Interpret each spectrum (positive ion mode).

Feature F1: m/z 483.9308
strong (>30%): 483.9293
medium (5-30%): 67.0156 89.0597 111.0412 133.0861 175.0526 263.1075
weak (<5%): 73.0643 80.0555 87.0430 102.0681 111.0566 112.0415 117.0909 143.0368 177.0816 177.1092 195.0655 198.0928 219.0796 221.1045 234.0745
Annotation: Formula: undetermined. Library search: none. Retention time: 12.0 min.

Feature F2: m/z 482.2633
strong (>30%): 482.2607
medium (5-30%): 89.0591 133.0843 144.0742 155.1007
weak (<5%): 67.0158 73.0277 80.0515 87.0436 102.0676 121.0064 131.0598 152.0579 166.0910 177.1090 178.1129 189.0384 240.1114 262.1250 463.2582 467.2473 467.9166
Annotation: Formula: undetermined. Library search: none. Retention time: 12.0 min.

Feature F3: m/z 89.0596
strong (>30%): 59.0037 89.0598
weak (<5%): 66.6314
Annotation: Tentative composition C4H9O2+. May be an in-source fragment. Retention time: 12.1 min.

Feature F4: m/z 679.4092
strong (>30%): 89.0599 [C4H9O2+ (piece *CCOCCO)] 133.0860 [C6H13O3+ (piece *CCOCCOCCO)]
medium (5-30%): 80.0516 81.0279 83.0489 [C5H7O+] 87.0443 [C4H7O2+] 91.0727 97.0643 [C6H9O+] 105.0667 117.0693 [C9H9+] 123.0773 149.0998 153.0906 [C9H13O2+] 177.1109 [C8H17O4+ (piece *CCOCCOCCOCCO)] 193.1156 221.1365 [C10H21O5+ (piece *CCOCCOCCOCCOCCO)] 257.1526 [C17H21O2+] 291.1581 [C17H23O4+] 330.2168 386.2349 424.9385 449.2390
Annotation: [M+H]+ of C30H62O16, probably HO-PEG15-OH, OCCOCCOCCOCCOCCOCCOCCOCCOCCOCCOCCOCCOCCOCCOCCO. Retention time: 12.1 min.
Possible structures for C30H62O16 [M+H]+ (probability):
HO-PEG15-OH, OCCOCCOCCOCCOCCOCCOCCOCCOCCOCCOCCOCCOCCOCCOCCO 0.79
not listed 0.21

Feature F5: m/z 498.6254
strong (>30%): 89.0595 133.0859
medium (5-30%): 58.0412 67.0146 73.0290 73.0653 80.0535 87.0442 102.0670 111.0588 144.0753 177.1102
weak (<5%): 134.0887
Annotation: Formula: undetermined. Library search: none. Retention time: 12.1 min.

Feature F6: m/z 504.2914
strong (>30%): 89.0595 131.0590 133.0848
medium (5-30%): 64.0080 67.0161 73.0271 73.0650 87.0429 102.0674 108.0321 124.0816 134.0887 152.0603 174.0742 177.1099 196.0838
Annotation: Formula: undetermined. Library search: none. Retention time: 12.2 min.

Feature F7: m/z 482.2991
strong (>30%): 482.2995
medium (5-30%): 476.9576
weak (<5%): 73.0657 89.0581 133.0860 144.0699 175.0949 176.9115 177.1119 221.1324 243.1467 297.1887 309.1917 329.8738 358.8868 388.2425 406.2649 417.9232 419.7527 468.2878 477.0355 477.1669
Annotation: Formula: undetermined. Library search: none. Retention time: 12.2 min.

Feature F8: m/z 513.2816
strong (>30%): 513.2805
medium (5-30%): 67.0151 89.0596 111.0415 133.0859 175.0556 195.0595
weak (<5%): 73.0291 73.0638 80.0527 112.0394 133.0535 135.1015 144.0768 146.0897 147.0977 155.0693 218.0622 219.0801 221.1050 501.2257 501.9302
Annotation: Formula: undetermined. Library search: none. Retention time: 12.2 min.

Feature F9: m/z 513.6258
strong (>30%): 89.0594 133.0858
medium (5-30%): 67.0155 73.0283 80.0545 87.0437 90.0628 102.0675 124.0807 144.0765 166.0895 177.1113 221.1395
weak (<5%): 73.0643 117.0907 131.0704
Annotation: Formula: undetermined. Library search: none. Retention time: 12.2 min.

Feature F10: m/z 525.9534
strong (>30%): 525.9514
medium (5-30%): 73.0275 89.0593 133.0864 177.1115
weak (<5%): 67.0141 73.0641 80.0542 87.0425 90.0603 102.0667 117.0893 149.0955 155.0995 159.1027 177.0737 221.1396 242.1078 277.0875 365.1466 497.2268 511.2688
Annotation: Formula: undetermined. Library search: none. Retention time: 12.2 min.

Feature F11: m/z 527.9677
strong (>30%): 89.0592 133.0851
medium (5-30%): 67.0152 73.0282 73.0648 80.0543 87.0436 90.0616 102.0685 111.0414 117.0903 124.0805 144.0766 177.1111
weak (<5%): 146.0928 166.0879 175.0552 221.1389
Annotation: Formula: undetermined. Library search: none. Retention time: 12.3 min.

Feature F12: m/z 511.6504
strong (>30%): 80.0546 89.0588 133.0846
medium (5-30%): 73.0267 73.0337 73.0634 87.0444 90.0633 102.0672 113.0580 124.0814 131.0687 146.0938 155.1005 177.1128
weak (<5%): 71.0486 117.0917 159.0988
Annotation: Formula: undetermined. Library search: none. Retention time: 12.3 min.

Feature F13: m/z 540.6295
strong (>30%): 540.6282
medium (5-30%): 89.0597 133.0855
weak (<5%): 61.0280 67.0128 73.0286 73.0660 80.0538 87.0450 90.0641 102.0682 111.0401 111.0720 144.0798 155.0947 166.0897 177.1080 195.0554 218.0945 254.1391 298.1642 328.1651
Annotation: Formula: undetermined. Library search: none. Retention time: 12.3 min.

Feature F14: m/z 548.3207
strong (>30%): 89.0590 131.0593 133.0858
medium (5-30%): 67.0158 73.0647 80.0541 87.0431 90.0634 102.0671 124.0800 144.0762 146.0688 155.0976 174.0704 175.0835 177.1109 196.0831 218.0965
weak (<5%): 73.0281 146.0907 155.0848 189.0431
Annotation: Formula: undetermined. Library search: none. Retention time: 12.4 min.

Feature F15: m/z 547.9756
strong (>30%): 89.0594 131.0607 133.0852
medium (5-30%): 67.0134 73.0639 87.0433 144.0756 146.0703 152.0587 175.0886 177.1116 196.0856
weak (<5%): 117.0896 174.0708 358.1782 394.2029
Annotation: Formula: undetermined. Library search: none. Retention time: 12.4 min.

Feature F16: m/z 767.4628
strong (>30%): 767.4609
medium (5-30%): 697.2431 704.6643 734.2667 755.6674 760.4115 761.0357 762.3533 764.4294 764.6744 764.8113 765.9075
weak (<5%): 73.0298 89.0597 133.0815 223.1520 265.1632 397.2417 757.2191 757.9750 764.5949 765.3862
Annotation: Tentative composition C34H71O18+. A better scan would help confirm this. Retention time: 12.4 min.

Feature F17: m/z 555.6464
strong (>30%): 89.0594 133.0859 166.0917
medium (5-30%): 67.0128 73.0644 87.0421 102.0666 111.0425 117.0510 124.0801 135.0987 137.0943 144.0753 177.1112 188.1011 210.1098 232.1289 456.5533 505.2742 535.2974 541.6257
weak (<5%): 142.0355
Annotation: Formula: undetermined. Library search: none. Retention time: 12.4 min.

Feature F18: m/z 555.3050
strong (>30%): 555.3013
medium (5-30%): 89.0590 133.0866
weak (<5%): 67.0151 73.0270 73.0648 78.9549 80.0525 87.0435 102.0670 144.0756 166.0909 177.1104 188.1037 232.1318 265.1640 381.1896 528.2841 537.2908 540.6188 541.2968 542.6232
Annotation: Formula: undetermined. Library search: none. Retention time: 12.4 min.

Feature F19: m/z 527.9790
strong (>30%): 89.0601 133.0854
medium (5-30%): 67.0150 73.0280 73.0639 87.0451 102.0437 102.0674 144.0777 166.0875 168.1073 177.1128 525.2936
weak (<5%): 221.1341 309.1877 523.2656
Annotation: Formula: undetermined. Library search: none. Retention time: 12.4 min.

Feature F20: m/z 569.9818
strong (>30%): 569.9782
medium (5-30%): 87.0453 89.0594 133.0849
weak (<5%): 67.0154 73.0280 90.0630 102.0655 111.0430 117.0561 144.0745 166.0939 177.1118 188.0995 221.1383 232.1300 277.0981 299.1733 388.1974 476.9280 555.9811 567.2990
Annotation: Formula: undetermined. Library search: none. Retention time: 12.4 min.

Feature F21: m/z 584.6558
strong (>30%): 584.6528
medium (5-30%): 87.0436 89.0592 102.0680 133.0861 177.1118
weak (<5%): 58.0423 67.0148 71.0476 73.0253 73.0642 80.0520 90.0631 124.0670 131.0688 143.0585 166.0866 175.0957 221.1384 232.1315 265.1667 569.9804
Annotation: Formula: undetermined. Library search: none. Retention time: 12.5 min.

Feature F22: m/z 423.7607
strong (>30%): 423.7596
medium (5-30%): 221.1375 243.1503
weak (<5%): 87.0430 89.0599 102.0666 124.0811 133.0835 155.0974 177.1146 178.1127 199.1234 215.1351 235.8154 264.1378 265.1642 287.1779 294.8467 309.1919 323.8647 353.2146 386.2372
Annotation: Formula: undetermined. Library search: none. Retention time: 12.5 min.

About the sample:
MS platform: 6545 Q-TOF LC/MS
Run type: pooled QC
Study: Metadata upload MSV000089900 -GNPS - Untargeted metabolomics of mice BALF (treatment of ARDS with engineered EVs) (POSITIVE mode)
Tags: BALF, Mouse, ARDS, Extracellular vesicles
